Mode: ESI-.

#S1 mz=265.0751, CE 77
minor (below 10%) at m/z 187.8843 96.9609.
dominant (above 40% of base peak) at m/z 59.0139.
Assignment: Best ion formula, uncertain: C10H17O6S-. Estimated probability 0.83. RT = 185 s.
Assigned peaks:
59.0139 C2H3O2-
96.9609 HO4S-

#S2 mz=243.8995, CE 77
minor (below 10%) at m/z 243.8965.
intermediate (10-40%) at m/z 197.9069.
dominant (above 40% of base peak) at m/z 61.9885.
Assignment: Likely inorganic or metal-containing ion. This scan alone may not settle the call. Estimated probability 0.78. RT = 185 s

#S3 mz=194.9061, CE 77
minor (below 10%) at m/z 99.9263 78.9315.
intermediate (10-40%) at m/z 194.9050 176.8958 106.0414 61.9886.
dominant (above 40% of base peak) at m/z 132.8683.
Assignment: Likely inorganic or metal-containing ion. Estimated probability 0.80. The spectrum may be mixed. RT = 185 s

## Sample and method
MS platform: Thermo Orbitrap Exploris 240
Preparation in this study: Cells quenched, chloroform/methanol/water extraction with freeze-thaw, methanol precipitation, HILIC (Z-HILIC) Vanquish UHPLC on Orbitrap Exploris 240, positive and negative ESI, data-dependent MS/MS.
Run type: pooled QC
This injection: material: Bacterial cells
Title: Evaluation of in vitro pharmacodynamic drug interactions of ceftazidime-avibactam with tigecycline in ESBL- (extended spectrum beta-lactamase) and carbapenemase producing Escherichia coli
